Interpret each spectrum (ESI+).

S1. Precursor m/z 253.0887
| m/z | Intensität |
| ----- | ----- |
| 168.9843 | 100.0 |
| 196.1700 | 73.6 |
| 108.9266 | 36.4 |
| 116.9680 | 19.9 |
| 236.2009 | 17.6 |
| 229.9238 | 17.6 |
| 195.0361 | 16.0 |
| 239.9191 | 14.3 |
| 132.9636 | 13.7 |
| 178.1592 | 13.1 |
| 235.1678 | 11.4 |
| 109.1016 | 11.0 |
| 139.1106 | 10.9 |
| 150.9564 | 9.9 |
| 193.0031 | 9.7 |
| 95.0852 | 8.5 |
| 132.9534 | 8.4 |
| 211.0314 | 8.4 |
Low-mass fragments fit 109.1016 C8H13+, 95.0852 C7H11+. Eluted at 38.5 min.

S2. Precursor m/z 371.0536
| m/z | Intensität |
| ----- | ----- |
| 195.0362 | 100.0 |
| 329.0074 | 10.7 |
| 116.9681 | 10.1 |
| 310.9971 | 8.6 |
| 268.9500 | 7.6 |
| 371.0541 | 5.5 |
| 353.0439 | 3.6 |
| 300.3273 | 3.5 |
Likely metal adduct ion. Eluted at 38.6 min.

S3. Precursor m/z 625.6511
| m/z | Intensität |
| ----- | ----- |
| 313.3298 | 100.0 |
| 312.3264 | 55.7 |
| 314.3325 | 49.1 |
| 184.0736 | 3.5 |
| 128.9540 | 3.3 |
Best ion formula, uncertain: C40H83N2O2+. The selected precursor is its M+2 isotope peak. Eluted at 39.0 min.

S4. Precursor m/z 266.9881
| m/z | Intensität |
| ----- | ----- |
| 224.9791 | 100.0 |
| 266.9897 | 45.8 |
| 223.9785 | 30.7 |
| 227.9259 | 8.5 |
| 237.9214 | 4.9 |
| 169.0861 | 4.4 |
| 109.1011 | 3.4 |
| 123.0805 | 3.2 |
Likely inorganic or metal-containing ion. Eluted at 39.2 min.

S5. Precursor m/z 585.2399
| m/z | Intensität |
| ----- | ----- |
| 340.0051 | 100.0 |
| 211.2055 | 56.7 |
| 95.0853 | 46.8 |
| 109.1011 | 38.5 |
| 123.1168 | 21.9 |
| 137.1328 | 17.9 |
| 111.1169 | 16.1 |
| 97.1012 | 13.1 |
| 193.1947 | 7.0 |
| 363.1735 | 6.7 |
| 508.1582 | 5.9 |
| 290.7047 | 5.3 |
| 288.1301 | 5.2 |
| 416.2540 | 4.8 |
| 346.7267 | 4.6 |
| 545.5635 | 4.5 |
Low-mass fragments fit 137.1328 C10H17+, 123.1168 C9H15+, 111.1169 C8H15+, 109.1011 C8H13+, 97.1012 C7H13+, 95.0853 C7H11+. Candidate ion formulas, none certain: C28H38N2NaO10+, score 0.28. Eluted at 39.3 min.

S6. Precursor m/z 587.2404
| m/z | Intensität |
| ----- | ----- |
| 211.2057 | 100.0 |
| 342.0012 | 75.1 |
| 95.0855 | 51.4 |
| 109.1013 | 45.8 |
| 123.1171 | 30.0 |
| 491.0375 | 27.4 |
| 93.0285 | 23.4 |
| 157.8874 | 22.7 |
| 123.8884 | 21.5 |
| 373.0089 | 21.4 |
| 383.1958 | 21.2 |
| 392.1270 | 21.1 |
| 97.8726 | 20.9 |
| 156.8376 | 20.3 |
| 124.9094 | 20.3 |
Low-mass fragments fit 123.1171 C9H15+, 109.1013 C8H13+, 95.0855 C7H11+. Eluted at 39.6 min.

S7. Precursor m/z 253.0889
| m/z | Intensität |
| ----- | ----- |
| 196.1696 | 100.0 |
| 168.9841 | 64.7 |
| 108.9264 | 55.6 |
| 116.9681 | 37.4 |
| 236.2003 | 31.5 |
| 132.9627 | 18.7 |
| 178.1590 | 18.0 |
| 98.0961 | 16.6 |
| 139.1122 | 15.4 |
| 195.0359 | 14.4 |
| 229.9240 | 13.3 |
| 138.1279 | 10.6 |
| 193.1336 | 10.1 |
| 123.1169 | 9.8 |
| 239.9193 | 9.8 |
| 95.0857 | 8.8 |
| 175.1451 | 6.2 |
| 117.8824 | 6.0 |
Low-mass fragments fit 139.1122 C9H15O+, 123.1169 C9H15+, 95.0857 C7H11+. Eluted at 39.9 min.

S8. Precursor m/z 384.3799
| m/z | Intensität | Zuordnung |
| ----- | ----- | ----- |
| 323.3311 | 100.0 | C22H43O+ (C2H7NO lost) |
| 366.3735 | 54.9 | C24H48NO+ (H2O lost) |
| 384.3846 | 50.2 | precursor |
| 103.0753 | 34.7 | C5H11O2+ |
| 128.9536 | 6.9 |  |
| 163.1327 | 5.6 |  |
| 356.3543 | 3.6 |  |
| 324.3572 | 3.5 |  |
| 356.3717 | 3.4 |  |
C24H50NO2+; most likely C24H49NO2 as [M+H]+. No structure assigned. Eluted at 40.0 min.
Possible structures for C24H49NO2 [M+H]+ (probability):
  NAE 22:0, CCCCCCCCCCCCCCCCCCCCCC(=O)NCCO: 0.16
  other: 0.84

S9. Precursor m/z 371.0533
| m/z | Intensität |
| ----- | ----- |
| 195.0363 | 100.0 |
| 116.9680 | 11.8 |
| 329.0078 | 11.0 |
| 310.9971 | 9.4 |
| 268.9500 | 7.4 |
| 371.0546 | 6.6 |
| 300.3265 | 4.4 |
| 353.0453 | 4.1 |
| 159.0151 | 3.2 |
Likely metal adduct ion. Eluted at 40.0 min.

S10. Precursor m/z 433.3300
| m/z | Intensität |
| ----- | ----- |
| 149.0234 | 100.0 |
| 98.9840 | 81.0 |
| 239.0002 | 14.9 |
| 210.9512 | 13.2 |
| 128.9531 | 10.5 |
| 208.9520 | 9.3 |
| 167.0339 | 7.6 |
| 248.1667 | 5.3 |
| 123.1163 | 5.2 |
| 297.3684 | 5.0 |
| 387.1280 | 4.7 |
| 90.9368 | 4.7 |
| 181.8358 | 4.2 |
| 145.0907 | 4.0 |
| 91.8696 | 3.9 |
Best ion formula, uncertain: C27H45O4+. Eluted at 40.1 min.

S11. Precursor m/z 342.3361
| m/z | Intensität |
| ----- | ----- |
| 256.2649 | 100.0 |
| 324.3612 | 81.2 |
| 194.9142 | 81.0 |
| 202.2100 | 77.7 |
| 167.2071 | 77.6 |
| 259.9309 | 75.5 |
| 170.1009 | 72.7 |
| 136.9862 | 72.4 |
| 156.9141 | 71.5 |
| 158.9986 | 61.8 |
Composition C21H44NO2+; not identified further. Eluted at 40.2 min.

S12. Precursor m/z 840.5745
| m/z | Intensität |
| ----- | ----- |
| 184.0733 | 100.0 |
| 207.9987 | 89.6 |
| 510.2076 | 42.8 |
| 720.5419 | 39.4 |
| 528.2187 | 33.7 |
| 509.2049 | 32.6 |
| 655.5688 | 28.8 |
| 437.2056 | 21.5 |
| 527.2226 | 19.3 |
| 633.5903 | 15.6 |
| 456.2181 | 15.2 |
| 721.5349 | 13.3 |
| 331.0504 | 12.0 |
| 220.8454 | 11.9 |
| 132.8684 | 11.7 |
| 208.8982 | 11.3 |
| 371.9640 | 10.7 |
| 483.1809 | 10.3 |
Probably PS 40:4, C46H82NO10P, as [M+H]+. Eluted at 40.3 min.

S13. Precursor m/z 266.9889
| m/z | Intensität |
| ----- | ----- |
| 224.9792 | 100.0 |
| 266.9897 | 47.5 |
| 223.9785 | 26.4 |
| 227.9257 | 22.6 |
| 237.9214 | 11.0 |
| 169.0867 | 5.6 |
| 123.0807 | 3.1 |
Likely inorganic or metal-containing ion. Eluted at 40.3 min.

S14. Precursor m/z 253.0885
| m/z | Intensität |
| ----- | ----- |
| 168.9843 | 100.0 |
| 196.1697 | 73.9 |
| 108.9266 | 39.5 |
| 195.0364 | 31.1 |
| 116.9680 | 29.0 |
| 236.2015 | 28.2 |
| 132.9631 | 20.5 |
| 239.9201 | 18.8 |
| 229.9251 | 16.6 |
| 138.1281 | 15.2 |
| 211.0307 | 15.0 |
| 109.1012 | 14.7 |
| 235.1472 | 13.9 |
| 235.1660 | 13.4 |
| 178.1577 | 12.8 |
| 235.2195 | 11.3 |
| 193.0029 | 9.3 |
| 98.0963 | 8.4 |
Low-mass fragments fit 109.1012 C8H13+. Eluted at 41.0 min.

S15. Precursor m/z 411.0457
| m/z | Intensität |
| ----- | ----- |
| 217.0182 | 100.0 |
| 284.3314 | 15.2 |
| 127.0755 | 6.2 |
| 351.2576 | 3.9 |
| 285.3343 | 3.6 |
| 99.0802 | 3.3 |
Low-mass fragments fit 127.0755 C7H11O2+. Candidate ion formulas, none certain: C17H16O10P+, score 0.09. Eluted at 41.1 min.

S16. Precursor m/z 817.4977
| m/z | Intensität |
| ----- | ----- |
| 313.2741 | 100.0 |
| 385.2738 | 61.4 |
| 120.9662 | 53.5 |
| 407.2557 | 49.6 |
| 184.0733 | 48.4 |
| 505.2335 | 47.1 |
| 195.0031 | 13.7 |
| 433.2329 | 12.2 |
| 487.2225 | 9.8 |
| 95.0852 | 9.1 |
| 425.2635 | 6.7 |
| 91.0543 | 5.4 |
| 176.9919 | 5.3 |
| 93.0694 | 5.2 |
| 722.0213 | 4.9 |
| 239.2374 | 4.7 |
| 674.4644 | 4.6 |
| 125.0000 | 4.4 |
Low-mass fragments fit 95.0852 C7H11+, 93.0694 C7H9+, 91.0543 C7H7+. Eluted at 41.3 min.

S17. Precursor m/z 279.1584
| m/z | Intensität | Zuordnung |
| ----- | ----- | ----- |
| 149.0234 | 100.0 | C8H5O3+ |
| 261.2165 | 23.3 |  |
| 137.0959 | 17.5 | C9H13O+ |
| 123.1161 | 16.9 | C9H15+ |
| 109.1014 | 16.6 | C8H13+ |
| 261.1471 | 11.3 |  |
| 103.9054 | 11.2 |  |
| 145.9822 | 10.3 |  |
| 106.8795 | 10.1 |  |
| 171.8468 | 8.9 |  |
C16H23O4+; most likely C16H22O4 as [M+H]+. No structure assigned. Likely class: Benzene and substituted derivatives. A better scan would help confirm this. Eluted at 41.3 min.
Possible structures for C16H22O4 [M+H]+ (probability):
  Dibutyl phthalate, CCCCOC(=O)c1ccccc1C(=O)OCCCC: 0.11
  Octyl hydrogen phthalate, CCCCCCCCOC(=O)c1ccccc1C(=O)O: 0.03
  Diisobutyl phthalate, CC(C)COC(=O)c1ccccc1C(=O)OCC(C)C: 0.03
  other: 0.83

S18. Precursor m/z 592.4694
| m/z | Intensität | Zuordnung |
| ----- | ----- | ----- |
| 104.1069 | 100.0 | C5H14NO+ |
| 592.4700 | 61.1 | precursor |
| 184.0735 | 20.8 | C5H15NO4P+ |
| 531.3191 | 5.9 |  |
| 124.9999 | 3.7 |  |
C32H67NO6P+; most likely C32H66NO6P as [M+H]+. No structure assigned. Likely class: Glycerophospholipids. Eluted at 41.4 min.

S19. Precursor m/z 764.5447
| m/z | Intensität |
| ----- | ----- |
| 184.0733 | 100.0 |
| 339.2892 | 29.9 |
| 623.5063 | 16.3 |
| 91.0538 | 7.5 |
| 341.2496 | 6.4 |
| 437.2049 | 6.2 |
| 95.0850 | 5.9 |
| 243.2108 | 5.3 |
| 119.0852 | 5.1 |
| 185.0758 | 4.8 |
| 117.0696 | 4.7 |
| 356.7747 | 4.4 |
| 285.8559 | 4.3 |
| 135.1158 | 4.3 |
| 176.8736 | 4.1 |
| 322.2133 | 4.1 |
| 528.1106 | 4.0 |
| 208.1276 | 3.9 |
Low-mass fragments fit 119.0852 C9H11+, 95.0850 C7H11+, 91.0538 C7H7+. Eluted at 41.4 min.

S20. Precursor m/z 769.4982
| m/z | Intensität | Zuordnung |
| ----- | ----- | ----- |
| 311.2585 | 100.0 | C19H35O3+ |
| 339.2896 | 97.3 | C21H39O3+ |
| 431.2173 | 65.8 | C19H37NaO7P+ |
| 459.2484 | 60.9 | C21H41NaO7P+ |
| 120.9662 | 52.8 |  |
| 184.0738 | 15.6 | C9H12O4+• |
| 333.2413 | 11.1 |  |
| 361.2717 | 10.5 | C21H38NaO3+ |
| 195.0029 | 8.2 | C3H9NaO6P+ |
| 121.1013 | 3.8 |  |
Best ion formula, uncertain: C40H75NaO10P+. Likely class: Glycerophospholipids. Eluted at 41.6 min.

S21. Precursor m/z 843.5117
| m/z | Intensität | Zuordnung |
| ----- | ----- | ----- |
| 339.2898 | 100.0 | C21H39O3+ |
| 120.9662 | 59.4 |  |
| 385.2740 | 52.8 | C25H37O3+ |
| 407.2558 | 45.3 |  |
| 195.0035 | 15.3 | C3H9NaO6P+ |
| 184.0733 | 14.5 | C9H12O4+• |
| 505.2331 | 13.9 |  |
| 93.0696 | 9.0 | C7H9+ |
| 95.0854 | 8.8 | C7H11+ |
| 459.2459 | 8.8 |  |
| 361.2691 | 6.1 |  |
| 91.0539 | 5.7 | C7H7+ |
| 135.1162 | 4.9 | C10H15+ |
| 105.0699 | 4.8 | C8H9+ |
| 107.0855 | 4.7 | C8H11+ |
| 121.1011 | 4.6 | C9H13+ |
| 119.0850 | 4.6 | C9H11+ |
| 176.9926 | 4.0 |  |
Best ion formula, uncertain: C46H77NaO10P+. Eluted at 41.6 min.

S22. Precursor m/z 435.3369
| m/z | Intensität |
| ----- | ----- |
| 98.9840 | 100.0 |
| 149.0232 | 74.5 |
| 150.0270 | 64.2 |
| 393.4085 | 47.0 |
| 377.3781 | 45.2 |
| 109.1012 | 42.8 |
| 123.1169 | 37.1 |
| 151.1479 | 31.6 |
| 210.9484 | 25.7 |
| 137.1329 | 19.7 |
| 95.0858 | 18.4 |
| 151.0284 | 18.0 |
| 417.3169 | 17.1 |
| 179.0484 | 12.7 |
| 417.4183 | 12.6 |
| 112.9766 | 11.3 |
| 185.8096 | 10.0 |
Low-mass fragments fit 151.1479 C11H19+, 137.1329 C10H17+, 123.1169 C9H15+, 109.1012 C8H13+, 95.0858 C7H11+. Eluted at 41.8 min.

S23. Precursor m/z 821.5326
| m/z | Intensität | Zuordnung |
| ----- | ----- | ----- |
| 339.2897 | 100.0 | C21H39O3+ |
| 385.2744 | 38.5 | C25H37O3+ |
| 184.0732 | 20.6 | C9H12O4+• |
| 311.2395 | 15.2 |  |
| 293.2259 | 10.6 | C22H29+ |
| 723.5288 | 8.9 |  |
| 638.4836 | 6.8 |  |
| 483.2465 | 6.7 |  |
| 495.9918 | 5.3 |  |
| 235.0354 | 5.0 |  |
| 617.7162 | 5.0 |  |
| 330.4108 | 4.9 |  |
| 179.8949 | 4.8 |  |
| 344.1006 | 4.8 |  |
| 746.9756 | 4.8 |  |
| 381.3697 | 4.7 |  |
| 251.2591 | 4.7 |  |
| 160.0280 | 4.6 |  |
C46H78O10P+; most likely C46H77O10P as [M+H]+. No structure assigned. Likely class: Glycerophospholipids. A better scan would help confirm this. Eluted at 42.0 min.

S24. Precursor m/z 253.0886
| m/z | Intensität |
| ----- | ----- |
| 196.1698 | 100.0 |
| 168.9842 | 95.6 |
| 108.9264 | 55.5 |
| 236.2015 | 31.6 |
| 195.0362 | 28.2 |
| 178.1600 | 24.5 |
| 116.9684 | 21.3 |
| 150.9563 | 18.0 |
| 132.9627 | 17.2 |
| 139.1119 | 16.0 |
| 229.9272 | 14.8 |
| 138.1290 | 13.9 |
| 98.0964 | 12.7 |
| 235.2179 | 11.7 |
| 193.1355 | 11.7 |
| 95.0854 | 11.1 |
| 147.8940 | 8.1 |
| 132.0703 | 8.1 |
Low-mass fragments fit 139.1119 C9H15O+, 95.0854 C7H11+. Eluted at 42.0 min.

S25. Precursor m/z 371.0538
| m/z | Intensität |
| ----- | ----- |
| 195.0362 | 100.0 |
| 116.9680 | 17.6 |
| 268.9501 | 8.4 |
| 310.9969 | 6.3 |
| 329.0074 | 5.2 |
Likely metal adduct ion. Eluted at 42.1 min.

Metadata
Sample origin: Homo sapiens
Mass spectrometer: LTQ Orbitrap Velos
Sample: treatment: mock infection; time: 0 hours; material: Calu-3 2B4 cells; method: lipidomics, positive mode
Dataset: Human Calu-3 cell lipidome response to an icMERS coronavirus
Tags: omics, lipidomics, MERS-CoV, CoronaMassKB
